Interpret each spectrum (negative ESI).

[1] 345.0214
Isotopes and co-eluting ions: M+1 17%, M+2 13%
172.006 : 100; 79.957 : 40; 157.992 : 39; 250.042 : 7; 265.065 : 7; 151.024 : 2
The ion at 172.006 would be the monomer if this is a proton-bound dimer. Tentative formulas, best first: C12H13N2O6S2-, score 0.51. If right, neutral C12H14N2O6S2, [M-H]-. Assuming C12H13N2O6S2-: main product ions: 265.065 C12H13N2O3S-, 172.006 C6H6NO3S-, 157.992 C5H4NO3S-. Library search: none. Elutes at 124 s. CE 30.

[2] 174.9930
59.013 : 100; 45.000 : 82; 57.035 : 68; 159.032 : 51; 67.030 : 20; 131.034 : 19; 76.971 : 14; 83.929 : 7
Small ions: 67.030 C3H3N2-, 59.013 C2H3O2-. No confident formula. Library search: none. Elutes at 123 s. CE 30.

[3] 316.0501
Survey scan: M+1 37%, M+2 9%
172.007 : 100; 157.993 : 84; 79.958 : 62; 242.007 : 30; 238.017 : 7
No confident formula. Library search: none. Elutes at 124 s. CE 30.

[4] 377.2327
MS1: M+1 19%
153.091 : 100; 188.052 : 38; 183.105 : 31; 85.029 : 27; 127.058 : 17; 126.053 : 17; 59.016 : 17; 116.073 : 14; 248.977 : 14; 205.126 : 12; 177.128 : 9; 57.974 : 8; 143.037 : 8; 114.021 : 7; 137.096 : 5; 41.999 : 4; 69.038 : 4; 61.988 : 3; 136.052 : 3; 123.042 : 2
Tentative composition C22H33O5-. Elutes at 129 s. CE 30.

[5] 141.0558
59.015 : 100 C2H3O2- (C5H6O lost); 69.035 : 9 C4H5O- (C3H4O2 lost); 79.956 : 6; 41.005 : 3
Likely formula C7H10O3 ([M-H]-, ion C7H9O3-). (p = 0.87) The spectrum may be mixed. Elutes at 129 s. CE 30.

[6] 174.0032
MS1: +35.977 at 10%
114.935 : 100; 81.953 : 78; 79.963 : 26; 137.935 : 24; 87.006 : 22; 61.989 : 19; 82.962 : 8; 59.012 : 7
Reads as inorganic or metal-containing ion. (p = 0.80). Elutes at 123 s. CE 30.

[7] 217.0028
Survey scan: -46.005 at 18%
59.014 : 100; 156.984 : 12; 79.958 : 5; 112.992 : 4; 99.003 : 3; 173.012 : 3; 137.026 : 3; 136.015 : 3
Small ions: 59.014 C2H3O2-. Tentative formulas, best first: C4H11O6P2-, score 0.35; C5H5N4O4S-, score 0.22. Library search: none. Elutes at 123 s. CE 30.

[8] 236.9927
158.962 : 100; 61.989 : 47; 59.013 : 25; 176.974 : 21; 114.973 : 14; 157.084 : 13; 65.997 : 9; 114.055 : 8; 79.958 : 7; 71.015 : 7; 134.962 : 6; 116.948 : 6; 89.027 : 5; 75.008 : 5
Reads as inorganic or metal-containing ion. (p = 0.80) The spectrum may be mixed. Elutes at 125 s. CE 30.

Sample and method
MS platform: ABI Sciex 6600 TripleTOF
Study design: Two symbiotic corals, the stony coral Galaxea fascicularis and the soft coral Clavularia inflata, were exposed to acute heat stress (33 °C for 72 h) or kept at 27 °C. Whole holobiont metabolomes were compared to identify lineage-specific thermal responses.
This injection: run type: pooled QC; method: HILIC, negative mode; chromatography: HILIC; ACQUITY UPLC BEH Amide (100 x 2.1mm,1.7um); material: Holobiont; sample source: holobiont
Project: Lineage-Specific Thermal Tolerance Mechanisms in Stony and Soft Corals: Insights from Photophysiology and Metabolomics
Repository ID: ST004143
